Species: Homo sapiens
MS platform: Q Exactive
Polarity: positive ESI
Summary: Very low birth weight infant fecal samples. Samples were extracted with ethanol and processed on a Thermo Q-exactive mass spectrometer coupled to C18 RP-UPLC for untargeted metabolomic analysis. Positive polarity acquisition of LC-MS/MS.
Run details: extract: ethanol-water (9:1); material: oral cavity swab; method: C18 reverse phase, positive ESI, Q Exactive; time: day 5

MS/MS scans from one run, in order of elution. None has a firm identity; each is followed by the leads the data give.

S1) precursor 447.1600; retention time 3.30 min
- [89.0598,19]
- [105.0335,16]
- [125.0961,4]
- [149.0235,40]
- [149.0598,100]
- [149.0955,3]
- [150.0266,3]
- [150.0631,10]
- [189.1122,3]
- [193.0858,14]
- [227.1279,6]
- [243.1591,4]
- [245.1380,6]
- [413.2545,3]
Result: Fragments with one fitting formula: 89.0598 C4H9O2+. Commonly read as 89.0598 (polyethylene glycol unit), though other structures fit. Ranked ion formulas (unconfirmed): C18H27N2O11+ (97% of fragment height). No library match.

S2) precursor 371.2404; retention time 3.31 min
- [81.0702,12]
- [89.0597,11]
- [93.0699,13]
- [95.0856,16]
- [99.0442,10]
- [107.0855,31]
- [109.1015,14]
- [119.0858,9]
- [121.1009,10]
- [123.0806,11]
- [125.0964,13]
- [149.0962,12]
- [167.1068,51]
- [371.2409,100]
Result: Best ion formula, uncertain: C20H35O6+. Another ion of the same compound would help confirm this.

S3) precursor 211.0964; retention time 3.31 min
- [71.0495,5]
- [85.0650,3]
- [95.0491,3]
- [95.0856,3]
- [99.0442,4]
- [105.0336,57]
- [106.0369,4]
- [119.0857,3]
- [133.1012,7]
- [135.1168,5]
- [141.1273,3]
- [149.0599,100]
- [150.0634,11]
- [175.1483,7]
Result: Tentatively 2-(2-Hydroxyethoxy)ethyl benzoate, O=C(OCCOCCO)c1ccccc1 or a related isomer (C11H14O4, [M+H]+). Class: Benzene and substituted derivatives.
Ranked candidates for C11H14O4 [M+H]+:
- 2-(2-Hydroxyethoxy)ethyl benzoate, O=C(OCCOCCO)c1ccccc1 (43%)
- something else (57%)

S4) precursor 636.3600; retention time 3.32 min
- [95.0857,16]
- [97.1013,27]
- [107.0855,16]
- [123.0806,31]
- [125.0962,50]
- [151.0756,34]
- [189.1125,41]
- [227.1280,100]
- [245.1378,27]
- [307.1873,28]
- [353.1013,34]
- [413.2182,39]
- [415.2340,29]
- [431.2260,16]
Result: Best ion formula, uncertain: C30H54NO13+.

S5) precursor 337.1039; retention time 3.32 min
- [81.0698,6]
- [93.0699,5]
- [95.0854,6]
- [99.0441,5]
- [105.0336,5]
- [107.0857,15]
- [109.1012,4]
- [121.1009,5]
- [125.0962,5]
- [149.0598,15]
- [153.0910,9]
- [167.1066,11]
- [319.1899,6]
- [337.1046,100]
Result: Best ion formula, uncertain: C15H22KO6+.

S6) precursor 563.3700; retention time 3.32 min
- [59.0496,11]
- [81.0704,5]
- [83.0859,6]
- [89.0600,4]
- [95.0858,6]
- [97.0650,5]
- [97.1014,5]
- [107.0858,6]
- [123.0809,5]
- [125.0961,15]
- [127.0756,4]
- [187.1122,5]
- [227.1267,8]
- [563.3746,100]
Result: Fragments with one fitting formula: 107.0858 C8H11+, 97.1014 C7H13+, 95.0858 C7H11+, 89.0600 C4H9O2+, 83.0859 C6H11+, 81.0704 C6H9+, 59.0496 C3H7O+. Commonly read as 89.0600 (polyethylene glycol unit), though other structures fit. Ranked ion formulas (unconfirmed): C31H51N2O7+ (100% of fragment height). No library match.

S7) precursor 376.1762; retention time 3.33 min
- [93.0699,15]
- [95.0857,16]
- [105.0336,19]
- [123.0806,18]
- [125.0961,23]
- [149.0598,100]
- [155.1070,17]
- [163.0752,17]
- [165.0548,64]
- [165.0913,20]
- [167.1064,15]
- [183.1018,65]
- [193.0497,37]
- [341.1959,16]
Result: Best ion formula, uncertain: C20H26NO6+. A better scan would help confirm this.

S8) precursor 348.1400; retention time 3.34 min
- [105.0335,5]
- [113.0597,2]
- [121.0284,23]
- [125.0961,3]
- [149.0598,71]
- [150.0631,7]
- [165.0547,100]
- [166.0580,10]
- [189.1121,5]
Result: Ranked ion formulas (unconfirmed): C13H22N3O8+ (100% of fragment height). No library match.

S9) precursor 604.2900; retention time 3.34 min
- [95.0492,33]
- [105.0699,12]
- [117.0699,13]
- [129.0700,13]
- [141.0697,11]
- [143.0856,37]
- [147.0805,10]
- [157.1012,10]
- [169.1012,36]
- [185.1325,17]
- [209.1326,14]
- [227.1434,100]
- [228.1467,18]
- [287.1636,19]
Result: Fragments with one fitting formula: 169.1012 C13H13+, 157.1012 C12H13+, 143.0856 C11H11+, 141.0697 C11H9+, 129.0700 C10H9+, 117.0699 C9H9+, 105.0699 C8H9+. Ranked ion formulas (unconfirmed): C35H42NO8+ (95% of fragment height). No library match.

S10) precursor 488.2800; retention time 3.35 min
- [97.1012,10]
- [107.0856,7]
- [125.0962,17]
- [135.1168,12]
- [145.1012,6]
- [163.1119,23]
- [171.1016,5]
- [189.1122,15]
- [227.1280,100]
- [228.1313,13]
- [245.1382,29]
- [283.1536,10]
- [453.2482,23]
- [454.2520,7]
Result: Fragments with one fitting formula: 145.1012 C11H13+, 135.1168 C10H15+, 107.0856 C8H11+, 97.1012 C7H13+. No formula scored well. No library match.

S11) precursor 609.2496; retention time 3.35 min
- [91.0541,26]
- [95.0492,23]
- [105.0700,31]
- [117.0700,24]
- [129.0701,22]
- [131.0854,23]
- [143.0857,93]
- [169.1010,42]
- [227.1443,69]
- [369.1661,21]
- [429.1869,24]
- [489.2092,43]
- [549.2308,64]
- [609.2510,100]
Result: Precursor loses C2H4O2 to 549.2308, C6H12O6 to 429.1869. Likely formula C28H42O13 ([M+Na]+, ion C28H42NaO13+).

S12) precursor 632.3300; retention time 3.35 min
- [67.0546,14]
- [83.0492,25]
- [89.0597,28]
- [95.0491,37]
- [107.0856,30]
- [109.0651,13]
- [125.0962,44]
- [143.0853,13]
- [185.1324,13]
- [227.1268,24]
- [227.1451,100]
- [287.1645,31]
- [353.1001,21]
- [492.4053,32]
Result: Likely formula C30H46O13 ([M+NH4]+, ion C30H50NO13+).

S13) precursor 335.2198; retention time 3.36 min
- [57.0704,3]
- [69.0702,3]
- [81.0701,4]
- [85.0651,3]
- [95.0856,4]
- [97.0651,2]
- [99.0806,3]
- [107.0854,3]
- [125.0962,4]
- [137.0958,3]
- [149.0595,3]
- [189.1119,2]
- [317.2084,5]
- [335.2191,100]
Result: Precursor loses H2O to 317.2084. Best ion formula, uncertain: C18H32NaO4+.

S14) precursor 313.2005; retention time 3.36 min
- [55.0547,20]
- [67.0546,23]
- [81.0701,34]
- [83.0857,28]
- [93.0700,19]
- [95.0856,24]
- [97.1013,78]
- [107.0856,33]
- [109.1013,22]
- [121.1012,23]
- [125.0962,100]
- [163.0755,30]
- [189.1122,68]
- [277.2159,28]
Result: Best ion formula, uncertain: C17H29O5+.

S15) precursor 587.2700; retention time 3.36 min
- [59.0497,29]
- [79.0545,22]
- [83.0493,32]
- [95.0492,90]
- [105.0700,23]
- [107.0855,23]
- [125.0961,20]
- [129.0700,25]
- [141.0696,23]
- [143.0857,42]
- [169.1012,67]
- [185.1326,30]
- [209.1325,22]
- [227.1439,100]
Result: Best ion formula, uncertain: C28H43O13+.

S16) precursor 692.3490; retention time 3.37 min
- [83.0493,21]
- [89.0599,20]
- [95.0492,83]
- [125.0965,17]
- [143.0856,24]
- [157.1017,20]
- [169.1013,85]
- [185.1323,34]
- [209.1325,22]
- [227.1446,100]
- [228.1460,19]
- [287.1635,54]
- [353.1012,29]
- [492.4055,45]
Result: Fragments with one fitting formula: 169.1013 C13H13+, 157.1017 C12H13+, 143.0856 C11H11+, 89.0599 C4H9O2+. Commonly read as 89.0599 (polyethylene glycol unit), though other structures fit. No formula scored well. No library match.

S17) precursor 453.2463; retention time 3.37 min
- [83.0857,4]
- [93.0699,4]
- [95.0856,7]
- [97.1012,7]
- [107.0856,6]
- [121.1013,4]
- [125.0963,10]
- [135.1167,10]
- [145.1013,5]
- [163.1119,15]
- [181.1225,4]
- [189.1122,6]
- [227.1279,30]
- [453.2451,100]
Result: Best ion formula, uncertain: C24H37O8+. Another ion of the same compound would help confirm this.

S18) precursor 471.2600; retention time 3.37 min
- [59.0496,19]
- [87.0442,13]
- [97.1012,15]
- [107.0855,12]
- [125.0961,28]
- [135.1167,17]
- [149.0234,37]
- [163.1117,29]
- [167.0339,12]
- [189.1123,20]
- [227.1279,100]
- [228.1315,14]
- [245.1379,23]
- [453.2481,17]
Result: Precursor loses H2O to 453.2481. Likely formula C24H38O9 ([M+H]+, ion C24H39O9+).

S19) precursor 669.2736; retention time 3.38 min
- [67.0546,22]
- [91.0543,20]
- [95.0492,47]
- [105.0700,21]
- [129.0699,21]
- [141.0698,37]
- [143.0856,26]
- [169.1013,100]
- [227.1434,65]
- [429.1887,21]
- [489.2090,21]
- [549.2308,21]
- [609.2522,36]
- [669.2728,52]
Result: Precursor loses C2H4O2 to 609.2522, C6H12O6 to 489.2090. Likely formula C30H46O15 ([M+Na]+, ion C30H46NaO15+). Another ion of the same compound would help confirm this.

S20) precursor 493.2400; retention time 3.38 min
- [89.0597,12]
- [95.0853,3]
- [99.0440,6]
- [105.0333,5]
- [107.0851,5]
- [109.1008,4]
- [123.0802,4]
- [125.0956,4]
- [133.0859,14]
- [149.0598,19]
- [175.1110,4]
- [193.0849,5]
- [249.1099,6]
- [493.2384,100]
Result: Best ion formula, uncertain: C24H38NaO9+.

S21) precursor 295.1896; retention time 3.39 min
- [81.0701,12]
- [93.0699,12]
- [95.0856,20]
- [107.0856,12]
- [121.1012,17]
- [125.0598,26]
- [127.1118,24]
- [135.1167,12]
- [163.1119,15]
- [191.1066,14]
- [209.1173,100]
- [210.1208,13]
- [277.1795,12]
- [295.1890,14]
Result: Precursor loses H2O to 277.1795. Likely formula C17H26O4 ([M+H]+, ion C17H27O4+).

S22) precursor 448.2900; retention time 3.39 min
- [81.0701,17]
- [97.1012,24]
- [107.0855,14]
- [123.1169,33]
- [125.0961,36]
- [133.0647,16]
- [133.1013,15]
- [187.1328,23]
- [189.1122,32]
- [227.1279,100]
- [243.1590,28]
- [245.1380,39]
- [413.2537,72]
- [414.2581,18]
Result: Precursor loses H2O + NH3 to 413.2537. Best ion formula, uncertain: C22H42NO8+.

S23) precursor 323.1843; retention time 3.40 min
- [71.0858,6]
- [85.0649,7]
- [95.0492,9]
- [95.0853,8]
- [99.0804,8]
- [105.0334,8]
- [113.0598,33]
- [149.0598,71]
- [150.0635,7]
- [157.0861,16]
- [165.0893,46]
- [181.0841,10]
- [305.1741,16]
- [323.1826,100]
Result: Precursor loses H2O to 305.1741. Fragments with one fitting formula: 95.0853 C7H11+, 71.0858 C5H11+. Ranked ion formulas (unconfirmed): C16H28NaO5+ (96% of fragment height). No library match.

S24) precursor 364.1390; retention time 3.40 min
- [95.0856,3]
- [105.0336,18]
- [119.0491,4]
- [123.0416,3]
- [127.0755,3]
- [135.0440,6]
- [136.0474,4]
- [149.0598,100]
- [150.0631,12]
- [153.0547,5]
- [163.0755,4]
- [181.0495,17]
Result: Likely formula C18H18O7 ([M+NH4]+, ion C18H22NO7+).

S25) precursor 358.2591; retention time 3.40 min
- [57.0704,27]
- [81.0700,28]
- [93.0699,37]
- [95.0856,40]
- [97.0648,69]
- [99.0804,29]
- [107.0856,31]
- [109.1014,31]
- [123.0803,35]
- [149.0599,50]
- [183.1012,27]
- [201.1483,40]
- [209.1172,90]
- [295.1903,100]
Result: Likely formula C19H32O5 ([M+NH4]+, ion C19H36NO5+).

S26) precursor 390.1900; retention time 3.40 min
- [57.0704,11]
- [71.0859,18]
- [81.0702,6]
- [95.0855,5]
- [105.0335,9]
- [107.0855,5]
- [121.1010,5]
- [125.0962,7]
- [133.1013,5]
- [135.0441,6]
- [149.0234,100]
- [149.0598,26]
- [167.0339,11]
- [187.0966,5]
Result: Fragments with one fitting formula: 95.0855 C7H11+, 81.0702 C6H9+, 71.0859 C5H11+, 57.0704 C4H9+. Ranked ion formulas (unconfirmed): C21H28NO6+ (100% of fragment height). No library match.

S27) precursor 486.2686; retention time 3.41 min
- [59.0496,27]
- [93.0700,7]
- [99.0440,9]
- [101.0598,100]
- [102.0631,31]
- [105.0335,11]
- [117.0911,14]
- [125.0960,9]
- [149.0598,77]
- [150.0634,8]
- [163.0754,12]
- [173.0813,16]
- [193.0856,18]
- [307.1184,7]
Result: Fragments with one fitting formula: 93.0700 C7H9+, 59.0496 C3H7O+. No formula scored well. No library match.

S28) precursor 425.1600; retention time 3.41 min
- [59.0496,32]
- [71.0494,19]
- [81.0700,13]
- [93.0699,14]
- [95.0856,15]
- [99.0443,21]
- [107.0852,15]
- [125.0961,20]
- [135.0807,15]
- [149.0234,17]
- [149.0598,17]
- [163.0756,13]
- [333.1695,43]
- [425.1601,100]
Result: Fragments with one fitting formula: 107.0852 C8H11+, 95.0856 C7H11+, 93.0699 C7H9+, 81.0700 C6H9+, 59.0496 C3H7O+. Ranked ion formulas (unconfirmed): C24H25O7+ (100% of fragment height). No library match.

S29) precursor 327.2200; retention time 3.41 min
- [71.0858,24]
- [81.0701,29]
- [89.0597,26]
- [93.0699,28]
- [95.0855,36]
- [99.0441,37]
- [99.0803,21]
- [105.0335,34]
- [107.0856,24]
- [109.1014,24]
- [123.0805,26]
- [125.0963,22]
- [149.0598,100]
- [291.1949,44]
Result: Fragments with one fitting formula: 109.1014 C8H13+, 107.0856 C8H11+, 95.0855 C7H11+, 93.0699 C7H9+, 89.0597 C4H9O2+, 81.0701 C6H9+, 71.0858 C5H11+. Commonly read as 89.0597 (polyethylene glycol unit), though other structures fit. No formula scored well. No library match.
